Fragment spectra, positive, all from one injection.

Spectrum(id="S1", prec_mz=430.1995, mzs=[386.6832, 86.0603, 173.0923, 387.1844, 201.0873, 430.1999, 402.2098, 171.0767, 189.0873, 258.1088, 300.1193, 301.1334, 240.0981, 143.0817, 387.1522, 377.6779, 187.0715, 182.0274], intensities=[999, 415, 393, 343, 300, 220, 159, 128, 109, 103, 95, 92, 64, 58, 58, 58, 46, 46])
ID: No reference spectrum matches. Formula: undetermined. Small ions: 173.0923 C7H13N2O3+, 171.0767 C7H11N2O3+, 143.0817 C6H11N2O2+, 86.0603 C4H8NO+. CE 25.

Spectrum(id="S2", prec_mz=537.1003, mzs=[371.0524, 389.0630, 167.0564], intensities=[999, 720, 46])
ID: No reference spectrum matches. Tentative formulas, best first: C19H23N4NaO11P+ 0.33. CE 20.

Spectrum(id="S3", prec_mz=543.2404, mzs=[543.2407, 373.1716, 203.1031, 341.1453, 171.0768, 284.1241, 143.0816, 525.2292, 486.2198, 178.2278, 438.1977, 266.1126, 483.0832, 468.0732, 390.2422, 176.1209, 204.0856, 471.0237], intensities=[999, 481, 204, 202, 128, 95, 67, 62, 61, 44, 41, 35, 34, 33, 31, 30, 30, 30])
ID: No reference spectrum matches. Formula: undetermined. Precursor loses H2O to 525.2292. Small ions: 171.0768 C7H11N2O3+, 143.0816 C6H11N2O2+. CE 20.

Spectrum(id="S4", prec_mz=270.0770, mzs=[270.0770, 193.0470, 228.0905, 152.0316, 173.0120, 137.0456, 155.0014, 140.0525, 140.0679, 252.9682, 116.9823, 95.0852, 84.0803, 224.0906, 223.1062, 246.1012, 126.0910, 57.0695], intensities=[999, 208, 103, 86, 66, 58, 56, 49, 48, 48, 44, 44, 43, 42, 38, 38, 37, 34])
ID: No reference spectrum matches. Formula: undetermined. Small ions: 137.0456 C5H5N4O+, 57.0695 C4H9+. CE 25.

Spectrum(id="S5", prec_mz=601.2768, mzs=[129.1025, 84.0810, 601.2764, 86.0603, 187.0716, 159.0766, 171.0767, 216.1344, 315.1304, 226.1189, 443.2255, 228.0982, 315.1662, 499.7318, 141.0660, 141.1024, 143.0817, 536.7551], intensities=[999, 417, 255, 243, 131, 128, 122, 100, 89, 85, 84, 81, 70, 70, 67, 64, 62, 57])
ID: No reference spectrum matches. Formula: undetermined. Small ions: 171.0767 C7H11N2O3+, 159.0766 C6H11N2O3+, 143.0817 C6H11N2O2+, 141.1024 C7H13N2O+, 141.0660 C6H9N2O2+, 129.1025 C6H13N2O+, 86.0603 C4H8NO+, 84.0810 C5H10N+. Possible markers: 84.0810 (lysine or pipecolate immonium). CE 30.

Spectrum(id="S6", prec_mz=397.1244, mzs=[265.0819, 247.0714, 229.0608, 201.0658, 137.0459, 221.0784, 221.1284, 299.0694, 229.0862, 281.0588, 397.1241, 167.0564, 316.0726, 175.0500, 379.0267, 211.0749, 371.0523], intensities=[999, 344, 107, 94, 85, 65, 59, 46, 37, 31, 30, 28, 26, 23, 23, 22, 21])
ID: Ion formula probably C17H21N2O9+. CE 25.
Annotated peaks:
- m/z 201.0658 C11H9N2O2+
- m/z 221.1284 C12H17N2O2+
- m/z 229.0608 C12H9N2O3+
- m/z 247.0714 C12H11N2O4+
- m/z 265.0819 C12H13N2O5+
- m/z 397.1241 C17H21N2O9+ precursor

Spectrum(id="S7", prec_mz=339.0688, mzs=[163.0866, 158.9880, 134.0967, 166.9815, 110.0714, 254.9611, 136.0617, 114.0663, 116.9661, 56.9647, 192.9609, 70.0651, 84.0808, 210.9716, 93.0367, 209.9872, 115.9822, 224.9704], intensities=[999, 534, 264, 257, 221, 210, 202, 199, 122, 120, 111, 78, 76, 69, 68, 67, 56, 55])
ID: The ion is C13H16NaO9+. Another ion of the same compound would help confirm this. Much of the strong signal is not assigned to this ion. CE 50.

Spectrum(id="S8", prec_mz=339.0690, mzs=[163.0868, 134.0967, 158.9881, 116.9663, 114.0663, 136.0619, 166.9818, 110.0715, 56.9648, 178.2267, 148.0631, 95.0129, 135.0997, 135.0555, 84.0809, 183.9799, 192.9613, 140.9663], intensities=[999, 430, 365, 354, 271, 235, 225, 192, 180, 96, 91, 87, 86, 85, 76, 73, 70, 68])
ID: The ion is C13H16NaO9+. Another ion of the same compound would help confirm this. Much of the strong signal is not assigned to this ion. CE 60.

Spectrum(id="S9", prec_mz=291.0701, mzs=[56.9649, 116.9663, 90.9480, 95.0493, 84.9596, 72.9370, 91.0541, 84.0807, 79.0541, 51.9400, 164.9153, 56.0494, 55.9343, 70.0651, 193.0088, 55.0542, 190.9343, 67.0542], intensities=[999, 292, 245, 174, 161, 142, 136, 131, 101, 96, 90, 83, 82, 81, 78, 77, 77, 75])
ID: Ion formula probably C10H12N4NaO5+. This scan alone may not settle the call. Much of the strong signal is not assigned to this ion. CE 80.

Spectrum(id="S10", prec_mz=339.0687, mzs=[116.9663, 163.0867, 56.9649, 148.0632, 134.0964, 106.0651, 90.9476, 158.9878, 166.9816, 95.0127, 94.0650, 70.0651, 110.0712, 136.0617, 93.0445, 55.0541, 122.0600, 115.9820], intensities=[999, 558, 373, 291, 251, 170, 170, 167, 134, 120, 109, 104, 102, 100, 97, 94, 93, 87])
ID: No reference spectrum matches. Formula: undetermined. Small ions: 136.0617 C5H6N5+, 134.0964 C9H12N+, 122.0600 C7H8NO+, 110.0712 C5H8N3+, 106.0651 C7H8N+, 95.0127 C5H3O2+, 94.0650 C6H8N+, 93.0445 C5H5N2+, 70.0651 C4H8N+, 55.0541 C4H7+. CE 80.

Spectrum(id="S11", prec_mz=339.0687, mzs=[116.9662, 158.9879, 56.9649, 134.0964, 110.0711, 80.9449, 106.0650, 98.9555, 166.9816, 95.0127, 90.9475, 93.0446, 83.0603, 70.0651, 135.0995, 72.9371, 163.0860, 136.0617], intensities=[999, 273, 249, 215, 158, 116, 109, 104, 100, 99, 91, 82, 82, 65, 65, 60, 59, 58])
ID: The ion is C13H16NaO9+. Another ion of the same compound would help confirm this. Much of the strong signal is not assigned to this ion. CE 80.

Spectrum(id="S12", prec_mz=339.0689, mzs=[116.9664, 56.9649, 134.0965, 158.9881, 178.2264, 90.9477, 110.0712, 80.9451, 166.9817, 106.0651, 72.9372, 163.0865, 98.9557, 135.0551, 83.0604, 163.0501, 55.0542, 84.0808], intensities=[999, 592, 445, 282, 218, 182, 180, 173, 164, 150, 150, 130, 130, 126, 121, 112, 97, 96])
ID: The ion is C13H16NaO9+. Another ion of the same compound would help confirm this. Much of the strong signal is not assigned to this ion. CE 80.

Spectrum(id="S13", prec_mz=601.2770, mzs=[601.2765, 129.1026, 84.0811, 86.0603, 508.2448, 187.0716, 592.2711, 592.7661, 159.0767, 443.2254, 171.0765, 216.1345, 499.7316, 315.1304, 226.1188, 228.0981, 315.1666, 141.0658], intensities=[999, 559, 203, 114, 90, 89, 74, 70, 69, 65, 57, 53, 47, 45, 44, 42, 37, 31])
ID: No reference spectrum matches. Formula: undetermined. Small ions: 171.0765 C7H11N2O3+, 159.0767 C6H11N2O3+, 141.0658 C6H9N2O2+, 129.1026 C6H13N2O+, 86.0603 C4H8NO+, 84.0811 C5H10N+. Possible markers: 84.0811 (lysine or pipecolate immonium). CE 25.

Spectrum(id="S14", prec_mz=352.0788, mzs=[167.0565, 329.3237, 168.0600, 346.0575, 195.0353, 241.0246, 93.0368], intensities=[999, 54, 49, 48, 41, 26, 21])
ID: Reads as siloxane background ion. CE 20.

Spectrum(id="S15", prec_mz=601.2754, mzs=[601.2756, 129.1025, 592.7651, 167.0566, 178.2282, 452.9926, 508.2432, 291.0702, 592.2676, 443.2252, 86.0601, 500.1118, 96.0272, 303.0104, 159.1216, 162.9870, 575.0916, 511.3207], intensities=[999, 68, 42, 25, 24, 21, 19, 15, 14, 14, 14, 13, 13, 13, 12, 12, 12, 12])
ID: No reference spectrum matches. Formula: undetermined. Small ions: 167.0566 C6H7N4O2+, 129.1025 C6H13N2O+, 86.0601 C4H8NO+. CE 20.

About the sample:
Species named by the depositors: Homo sapiens
Dataset: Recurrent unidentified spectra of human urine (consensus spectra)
